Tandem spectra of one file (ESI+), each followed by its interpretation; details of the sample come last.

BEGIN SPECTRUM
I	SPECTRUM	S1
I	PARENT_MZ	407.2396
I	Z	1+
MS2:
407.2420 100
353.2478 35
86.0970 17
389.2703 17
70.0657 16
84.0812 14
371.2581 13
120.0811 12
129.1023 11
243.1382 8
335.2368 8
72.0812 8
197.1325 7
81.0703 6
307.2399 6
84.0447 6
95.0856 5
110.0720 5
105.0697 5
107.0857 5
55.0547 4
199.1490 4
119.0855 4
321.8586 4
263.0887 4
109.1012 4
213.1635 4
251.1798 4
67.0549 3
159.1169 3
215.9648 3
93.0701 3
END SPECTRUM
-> Small ions: 159.1169 C12H15+, 120.0811 C8H10N+, 119.0855 C9H11+, 109.1012 C8H13+, 107.0857 C8H11+, 105.0697 C8H9+, 95.0856 C7H11+, 93.0701 C7H9+, 86.0970 C5H12N+, 84.0812 C5H10N+, 84.0447 C4H6NO+, 81.0703 C6H9+, 72.0812 C4H10N+, 70.0657 C4H8N+, 67.0549 C5H7+, 55.0547 C4H7+. Often a marker: 120.0811 (phenylalanine immonium), 86.0970 (leucine or isoleucine immonium), 84.0812 (lysine or pipecolate immonium); isomers are possible. RT = 158 s

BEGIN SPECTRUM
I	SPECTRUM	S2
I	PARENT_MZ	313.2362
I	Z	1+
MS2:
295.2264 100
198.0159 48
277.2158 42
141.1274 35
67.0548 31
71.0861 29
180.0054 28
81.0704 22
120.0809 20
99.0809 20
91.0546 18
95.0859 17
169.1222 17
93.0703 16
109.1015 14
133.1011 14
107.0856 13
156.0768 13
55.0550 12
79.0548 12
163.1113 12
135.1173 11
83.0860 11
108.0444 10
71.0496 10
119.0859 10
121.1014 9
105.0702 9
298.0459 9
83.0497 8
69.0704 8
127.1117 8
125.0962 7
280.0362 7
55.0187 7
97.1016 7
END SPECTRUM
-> Precursor loses H2O to 295.2264, 2 H2O to 277.2158. Small ions: 156.0768 C6H10N3O2+, 135.1173 C10H15+, 121.1014 C9H13+, 120.0809 C8H10N+, 109.1015 C8H13+, 107.0856 C8H11+, 105.0702 C8H9+, 99.0809 C6H11O+, 97.1016 C7H13+, 95.0859 C7H11+, 93.0703 C7H9+, 91.0546 C7H7+, 83.0860 C6H11+, 83.0497 C5H7O+, 81.0704 C6H9+, 79.0548 C6H7+, 71.0861 C5H11+, 71.0496 C4H7O+, 69.0704 C5H9+, 67.0548 C5H7+, 55.0550 C4H7+, 55.0187 C3H3O+. Often a marker: 120.0809 (phenylalanine immonium), 91.0546 (benzyl or tropylium); isomers are possible. RT = 161 s

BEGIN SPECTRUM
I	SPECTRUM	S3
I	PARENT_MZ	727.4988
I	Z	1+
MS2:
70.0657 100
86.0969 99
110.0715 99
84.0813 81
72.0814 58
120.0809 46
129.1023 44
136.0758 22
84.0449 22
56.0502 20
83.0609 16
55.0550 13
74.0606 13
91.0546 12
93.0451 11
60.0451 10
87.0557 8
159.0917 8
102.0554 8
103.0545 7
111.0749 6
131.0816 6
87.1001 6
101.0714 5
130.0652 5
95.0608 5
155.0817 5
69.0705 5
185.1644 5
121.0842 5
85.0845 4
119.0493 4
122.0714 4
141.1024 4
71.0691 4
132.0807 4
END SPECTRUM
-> Small ions: 159.0917 C10H11N2+, 131.0816 C5H11N2O2+, 130.0652 C9H8N+, 120.0809 C8H10N+, 103.0545 C8H7+, 102.0554 C4H8NO2+, 101.0714 C4H9N2O+, 95.0608 C5H7N2+, 93.0451 C5H5N2+, 91.0546 C7H7+, 87.0557 C3H7N2O+, 86.0969 C5H12N+, 84.0813 C5H10N+, 84.0449 C4H6NO+, 83.0609 C4H7N2+, 74.0606 C3H8NO+, 72.0814 C4H10N+, 70.0657 C4H8N+, 60.0451 C2H6NO+, 56.0502 C3H6N+, 55.0550 C4H7+. Often a marker: 120.0809 (phenylalanine immonium), 86.0969 (leucine or isoleucine immonium), 84.0813 (lysine or pipecolate immonium); isomers are possible. RT = 163 s

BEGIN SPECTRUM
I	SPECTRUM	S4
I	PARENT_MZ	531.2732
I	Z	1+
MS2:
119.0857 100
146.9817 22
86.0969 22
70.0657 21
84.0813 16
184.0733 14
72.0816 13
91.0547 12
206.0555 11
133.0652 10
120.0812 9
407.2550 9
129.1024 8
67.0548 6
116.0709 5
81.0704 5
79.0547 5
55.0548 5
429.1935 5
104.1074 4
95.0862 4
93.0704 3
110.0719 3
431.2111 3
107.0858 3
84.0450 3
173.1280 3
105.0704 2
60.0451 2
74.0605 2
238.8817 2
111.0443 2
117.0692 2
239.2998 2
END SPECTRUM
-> Small ions: 120.0812 C8H10N+, 119.0857 C9H11+, 116.0709 C5H10NO2+, 91.0547 C7H7+, 86.0969 C5H12N+, 84.0813 C5H10N+, 72.0816 C4H10N+, 70.0657 C4H8N+, 67.0548 C5H7+. Often a marker: 84.0813 (lysine or pipecolate immonium), 70.0657 (proline immonium); isomers are possible. RT = 170 s

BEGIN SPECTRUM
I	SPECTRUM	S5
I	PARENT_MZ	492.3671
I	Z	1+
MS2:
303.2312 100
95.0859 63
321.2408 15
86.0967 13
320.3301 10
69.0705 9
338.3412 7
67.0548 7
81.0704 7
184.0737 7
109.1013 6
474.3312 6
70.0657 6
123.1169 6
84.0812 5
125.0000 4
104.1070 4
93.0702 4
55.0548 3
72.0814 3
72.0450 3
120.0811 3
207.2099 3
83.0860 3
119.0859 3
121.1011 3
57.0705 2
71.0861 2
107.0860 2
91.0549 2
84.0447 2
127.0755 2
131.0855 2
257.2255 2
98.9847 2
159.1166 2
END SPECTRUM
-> Ion formula probably C29H50NO5+. RT = 191 s.
Fragment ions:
67.0548 C5H7+
69.0705 C5H9+
70.0657 C4H8N+
81.0704 C6H9+
84.0812 C5H10N+
86.0967 C5H12N+
95.0859 C7H11+
109.1013 C8H13+
123.1169 C9H15+
303.2312 C20H31O2+
338.3412 C22H44NO+

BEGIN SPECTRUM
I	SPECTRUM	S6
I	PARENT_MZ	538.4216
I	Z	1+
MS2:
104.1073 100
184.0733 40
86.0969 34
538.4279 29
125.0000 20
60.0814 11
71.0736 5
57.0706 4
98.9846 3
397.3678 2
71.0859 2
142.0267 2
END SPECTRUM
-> Ion C28H61NO6P+, likely [M+H]+ of C28H60NO6P; structure open. Likely class: Glycerophospholipids. RT = 191 s.
Fragment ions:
60.0814 C3H10N+
86.0969 C5H12N+
104.1073 C5H14NO+
125.0000 C2H6O4P+
184.0733 C5H15NO4P+
538.4279 C28H61NO6P+ precursor

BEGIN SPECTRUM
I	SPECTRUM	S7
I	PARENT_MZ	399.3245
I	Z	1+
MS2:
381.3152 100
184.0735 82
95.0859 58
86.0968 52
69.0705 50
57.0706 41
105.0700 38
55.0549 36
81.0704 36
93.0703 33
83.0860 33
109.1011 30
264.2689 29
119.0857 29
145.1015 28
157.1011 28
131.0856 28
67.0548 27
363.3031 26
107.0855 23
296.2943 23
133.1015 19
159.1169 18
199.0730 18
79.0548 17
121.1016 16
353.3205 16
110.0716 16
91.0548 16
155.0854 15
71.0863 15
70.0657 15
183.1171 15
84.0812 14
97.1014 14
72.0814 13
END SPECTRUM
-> Precursor loses H2O to 381.3152, CH2O2 to 353.3205. Small ions: 159.1169 C12H15+, 157.1011 C12H13+, 155.0854 C12H11+, 145.1015 C11H13+, 133.1015 C10H13+, 131.0856 C10H11+, 121.1016 C9H13+, 119.0857 C9H11+, 109.1011 C8H13+, 107.0855 C8H11+, 105.0700 C8H9+, 97.1014 C7H13+, 95.0859 C7H11+, 93.0703 C7H9+, 91.0548 C7H7+, 86.0968 C5H12N+, 84.0812 C5H10N+, 83.0860 C6H11+, 81.0704 C6H9+, 79.0548 C6H7+, 72.0814 C4H10N+, 71.0863 C5H11+, 70.0657 C4H8N+, 69.0705 C5H9+, 67.0548 C5H7+, 57.0706 C4H9+, 55.0549 C4H7+. Often a marker: 91.0548 (benzyl or tropylium); isomers are possible. RT = 192 s

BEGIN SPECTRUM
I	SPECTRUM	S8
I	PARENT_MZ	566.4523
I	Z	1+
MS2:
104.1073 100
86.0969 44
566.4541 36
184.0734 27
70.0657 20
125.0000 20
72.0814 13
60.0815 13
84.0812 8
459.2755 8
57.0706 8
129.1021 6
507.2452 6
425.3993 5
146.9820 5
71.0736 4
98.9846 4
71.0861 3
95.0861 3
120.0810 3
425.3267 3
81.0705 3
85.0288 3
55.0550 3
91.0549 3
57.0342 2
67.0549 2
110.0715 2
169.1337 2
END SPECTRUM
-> Ion C30H65NO6P+, likely [M+H]+ of C30H64NO6P; structure open. Likely class: Glycerophospholipids. RT = 200 s.
Fragment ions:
57.0706 C4H9+
60.0815 C3H10N+
70.0657 C4H8N+
72.0814 C4H10N+
84.0812 C5H10N+
86.0969 C5H12N+
104.1073 C5H14NO+
125.0000 C2H6O4P+
184.0734 C5H15NO4P+
425.3993 C27H53O3+
566.4541 C30H65NO6P+ precursor

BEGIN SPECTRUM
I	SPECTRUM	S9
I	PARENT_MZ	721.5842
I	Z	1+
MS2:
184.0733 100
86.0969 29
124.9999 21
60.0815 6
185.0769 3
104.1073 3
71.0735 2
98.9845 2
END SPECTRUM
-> Formula candidates: C39H82N2O7P+, score 0.60. If right, neutral C39H81N2O7P, [M+H]+. If C39H82N2O7P+: fragments: 184.0733 C5H15NO4P+, 124.9999 C2H6O4P+, 86.0969 C5H12N+, 60.0815 C3H10N+. RT = 217 s

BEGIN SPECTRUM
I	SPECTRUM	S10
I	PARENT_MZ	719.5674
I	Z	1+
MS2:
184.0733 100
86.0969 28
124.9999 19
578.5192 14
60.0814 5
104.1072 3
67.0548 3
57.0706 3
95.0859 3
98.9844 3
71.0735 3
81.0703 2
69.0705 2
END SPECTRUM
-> Ion C39H80N2O7P+, likely [M+H]+ of C39H79N2O7P; structure open. RT = 224 s.
Fragment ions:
60.0814 C3H10N+
86.0969 C5H12N+
124.9999 C2H6O4P+
184.0733 C5H15NO4P+

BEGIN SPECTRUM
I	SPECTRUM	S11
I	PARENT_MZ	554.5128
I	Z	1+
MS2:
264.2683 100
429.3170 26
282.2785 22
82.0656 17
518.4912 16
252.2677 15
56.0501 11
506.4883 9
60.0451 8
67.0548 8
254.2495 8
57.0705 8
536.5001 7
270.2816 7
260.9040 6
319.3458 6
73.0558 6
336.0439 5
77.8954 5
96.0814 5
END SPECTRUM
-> Ion C34H68NO4+, likely [M+H]+ of C34H67NO4; structure open. RT = 232 s.
Fragment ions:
56.0501 C3H6N+
57.0705 C4H9+
60.0451 C2H6NO+
67.0548 C5H7+
82.0656 C5H8N+
96.0814 C6H10N+
254.2495 C16H32NO+
264.2683 C18H34N+
282.2785 C18H36NO+

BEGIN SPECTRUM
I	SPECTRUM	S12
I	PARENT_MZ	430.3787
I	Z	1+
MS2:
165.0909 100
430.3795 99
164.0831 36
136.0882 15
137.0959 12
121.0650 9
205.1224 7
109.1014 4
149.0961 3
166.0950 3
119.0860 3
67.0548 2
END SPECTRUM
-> Formula candidates: C27H48N3O+, score 0.36. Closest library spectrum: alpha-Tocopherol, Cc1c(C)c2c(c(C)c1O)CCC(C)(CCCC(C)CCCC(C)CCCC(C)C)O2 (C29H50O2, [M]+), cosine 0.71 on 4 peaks; too weak to name it. RT = 239 s

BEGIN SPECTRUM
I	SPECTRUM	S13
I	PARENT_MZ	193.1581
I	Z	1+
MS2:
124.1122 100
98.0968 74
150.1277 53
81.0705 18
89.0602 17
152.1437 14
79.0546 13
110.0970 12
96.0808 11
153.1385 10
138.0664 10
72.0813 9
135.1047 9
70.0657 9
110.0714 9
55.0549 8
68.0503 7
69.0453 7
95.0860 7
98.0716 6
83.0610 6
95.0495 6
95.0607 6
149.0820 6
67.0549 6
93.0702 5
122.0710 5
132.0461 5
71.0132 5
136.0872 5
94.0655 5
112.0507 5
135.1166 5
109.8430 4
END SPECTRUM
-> Ion formula C13H21O+; adduct and structure open. This scan alone may not settle the call. Some main peaks are unassigned, so the spectrum may be mixed. RT = 326 s

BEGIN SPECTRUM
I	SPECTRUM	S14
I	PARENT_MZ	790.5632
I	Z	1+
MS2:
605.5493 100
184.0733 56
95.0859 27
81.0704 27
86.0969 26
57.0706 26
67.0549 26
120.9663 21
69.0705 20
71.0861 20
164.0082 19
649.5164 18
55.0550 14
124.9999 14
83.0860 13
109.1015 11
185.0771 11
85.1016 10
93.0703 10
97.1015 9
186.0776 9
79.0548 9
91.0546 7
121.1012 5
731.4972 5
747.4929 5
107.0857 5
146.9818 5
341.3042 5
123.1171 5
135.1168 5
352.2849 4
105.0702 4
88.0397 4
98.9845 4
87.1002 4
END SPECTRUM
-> Small ions: 121.1012 C9H13+, 109.1015 C8H13+, 107.0857 C8H11+, 97.1015 C7H13+, 95.0859 C7H11+, 93.0703 C7H9+, 91.0546 C7H7+, 86.0969 C5H12N+, 85.1016 C6H13+, 83.0860 C6H11+, 81.0704 C6H9+, 79.0548 C6H7+, 71.0861 C5H11+, 69.0705 C5H9+, 67.0549 C5H7+, 57.0706 C4H9+, 55.0550 C4H7+. RT = 335 s

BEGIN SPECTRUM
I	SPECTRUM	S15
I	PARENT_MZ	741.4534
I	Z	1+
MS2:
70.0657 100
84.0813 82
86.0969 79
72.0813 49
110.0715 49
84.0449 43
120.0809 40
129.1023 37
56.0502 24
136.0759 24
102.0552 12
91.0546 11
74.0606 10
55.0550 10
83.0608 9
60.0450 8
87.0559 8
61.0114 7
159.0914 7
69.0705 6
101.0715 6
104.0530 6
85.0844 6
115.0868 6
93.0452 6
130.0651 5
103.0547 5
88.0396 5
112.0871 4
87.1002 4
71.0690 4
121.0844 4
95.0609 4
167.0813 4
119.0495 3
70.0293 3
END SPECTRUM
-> Small ions: 159.0914 C10H11N2+, 130.0651 C9H8N+, 120.0809 C8H10N+, 115.0868 C5H11N2O+, 102.0552 C4H8NO2+, 101.0715 C4H9N2O+, 93.0452 C5H5N2+, 91.0546 C7H7+, 87.0559 C3H7N2O+, 86.0969 C5H12N+, 84.0813 C5H10N+, 84.0449 C4H6NO+, 83.0608 C4H7N2+, 74.0606 C3H8NO+, 72.0813 C4H10N+, 70.0657 C4H8N+, 69.0705 C5H9+, 60.0450 C2H6NO+, 56.0502 C3H6N+, 55.0550 C4H7+. Often a marker: 120.0809 (phenylalanine immonium), 86.0969 (leucine or isoleucine immonium), 84.0813 (lysine or pipecolate immonium); isomers are possible. RT = 354 s

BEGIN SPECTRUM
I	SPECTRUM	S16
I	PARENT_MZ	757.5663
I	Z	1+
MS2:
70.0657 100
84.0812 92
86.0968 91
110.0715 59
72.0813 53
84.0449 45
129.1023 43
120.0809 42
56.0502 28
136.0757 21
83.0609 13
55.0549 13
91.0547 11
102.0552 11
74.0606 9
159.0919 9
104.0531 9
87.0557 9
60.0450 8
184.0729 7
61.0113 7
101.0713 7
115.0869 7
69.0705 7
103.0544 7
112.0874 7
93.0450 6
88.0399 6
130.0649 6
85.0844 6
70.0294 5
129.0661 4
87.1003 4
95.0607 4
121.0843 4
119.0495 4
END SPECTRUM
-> Small ions: 159.0919 C10H11N2+, 130.0649 C9H8N+, 120.0809 C8H10N+, 115.0869 C5H11N2O+, 110.0715 C5H8N3+, 103.0544 C8H7+, 102.0552 C4H8NO2+, 101.0713 C4H9N2O+, 93.0450 C5H5N2+, 91.0547 C7H7+, 88.0399 C3H6NO2+, 87.0557 C3H7N2O+, 86.0968 C5H12N+, 84.0812 C5H10N+, 84.0449 C4H6NO+, 83.0609 C4H7N2+, 74.0606 C3H8NO+, 72.0813 C4H10N+, 70.0657 C4H8N+, 70.0294 C3H4NO+, 69.0705 C5H9+, 60.0450 C2H6NO+, 56.0502 C3H6N+, 55.0549 C4H7+. Often a marker: 120.0809 (phenylalanine immonium), 110.0715 (histidine immonium), 84.0812 (lysine or pipecolate immonium); isomers are possible. Formula candidates: C40H77N4O9+, score 0.19. RT = 356 s

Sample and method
Source: Golden Syrian hamster
Mass spectrometer: Q Exactive Plus
Preparation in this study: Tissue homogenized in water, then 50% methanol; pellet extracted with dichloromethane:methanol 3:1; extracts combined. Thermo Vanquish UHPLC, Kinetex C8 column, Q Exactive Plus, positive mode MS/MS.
Material: gut
Health: infected with Leishmania donovani
Treatment: no antibiotics
Method: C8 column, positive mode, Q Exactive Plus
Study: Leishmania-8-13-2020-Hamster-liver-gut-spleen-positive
